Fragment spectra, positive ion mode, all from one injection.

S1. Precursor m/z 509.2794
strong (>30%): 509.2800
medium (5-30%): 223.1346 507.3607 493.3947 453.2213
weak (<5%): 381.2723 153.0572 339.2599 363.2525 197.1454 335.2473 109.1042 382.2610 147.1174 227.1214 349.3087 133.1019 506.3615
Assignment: Ion formula probably C29H43NaO4P+. This ion alone may not settle the call. It comes off at 589 s.

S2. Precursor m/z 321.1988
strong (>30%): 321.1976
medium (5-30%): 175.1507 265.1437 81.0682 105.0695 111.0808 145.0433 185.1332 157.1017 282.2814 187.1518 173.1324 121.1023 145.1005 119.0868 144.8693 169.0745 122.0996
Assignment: Fragments with one fitting formula: 173.1324 C13H17+, 157.1017 C12H13+, 111.0808 C7H11O+, 105.0695 C8H9+. No formula scored well. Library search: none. It comes off at 592 s.

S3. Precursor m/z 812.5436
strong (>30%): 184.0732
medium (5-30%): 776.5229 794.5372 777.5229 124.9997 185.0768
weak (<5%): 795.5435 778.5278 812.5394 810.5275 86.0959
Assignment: Tentatively the lipid PC 36:5;O2 (C44H78NO10P, [M+H]+). Estimated probability 0.69. It comes off at 592 s.
Peaks:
m/z 124.9997 C2H6O4P+
m/z 184.0732 C5H15NO4P+
m/z 776.5229 C44H75NO8P+ (2 H2O lost)
m/z 812.5394 C44H79NO10P+ (precursor)

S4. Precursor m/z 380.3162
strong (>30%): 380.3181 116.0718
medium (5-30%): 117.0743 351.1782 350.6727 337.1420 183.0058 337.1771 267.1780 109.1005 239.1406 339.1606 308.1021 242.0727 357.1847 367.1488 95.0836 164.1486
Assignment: Ion formula probably C23H42NO3+. It comes off at 612 s.

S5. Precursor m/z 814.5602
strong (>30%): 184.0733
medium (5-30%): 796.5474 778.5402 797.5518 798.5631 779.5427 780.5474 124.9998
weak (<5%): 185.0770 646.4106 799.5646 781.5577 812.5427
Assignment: Ion formula probably C44H81NO10P+. Estimated probability 0.83. It comes off at 624 s.
Peaks:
m/z 124.9998 C2H6O4P+
m/z 184.0733 C5H15NO4P+
m/z 778.5402 C44H77NO8P+ (2 H2O lost)
m/z 796.5474 C44H79NO9P+ (H2O lost)

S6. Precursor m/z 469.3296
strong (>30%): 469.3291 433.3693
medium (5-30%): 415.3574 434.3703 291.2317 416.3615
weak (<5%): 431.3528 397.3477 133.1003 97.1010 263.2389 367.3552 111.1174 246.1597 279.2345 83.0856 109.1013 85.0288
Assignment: Ion formula probably C28H46NaO4+. This ion alone may not settle the call. It comes off at 628 s.

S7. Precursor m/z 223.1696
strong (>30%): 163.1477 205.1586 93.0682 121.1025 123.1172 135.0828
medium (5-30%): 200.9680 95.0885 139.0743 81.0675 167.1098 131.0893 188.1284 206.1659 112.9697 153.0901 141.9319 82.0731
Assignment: Mass differences fit H2O to 205.1586, C2H4O2 to 163.1477. Fragments with one fitting formula: 163.1477 C12H19+, 123.1172 C9H15+. No formula scored well. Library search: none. It comes off at 637 s.

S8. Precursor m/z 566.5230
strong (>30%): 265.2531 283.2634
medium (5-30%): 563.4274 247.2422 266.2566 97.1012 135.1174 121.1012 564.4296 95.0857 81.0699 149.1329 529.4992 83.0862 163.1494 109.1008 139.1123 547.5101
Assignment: Ion formula probably C36H69O4+. The selected precursor is its M+1 isotope peak. Estimated probability 0.75. It comes off at 640 s.

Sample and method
Organism or sample type: Homo sapiens
Acquired on: maXis 4G
Preparation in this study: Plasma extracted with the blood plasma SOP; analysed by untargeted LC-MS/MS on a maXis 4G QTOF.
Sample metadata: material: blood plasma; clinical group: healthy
Data set: Nobel twin study blood plasma
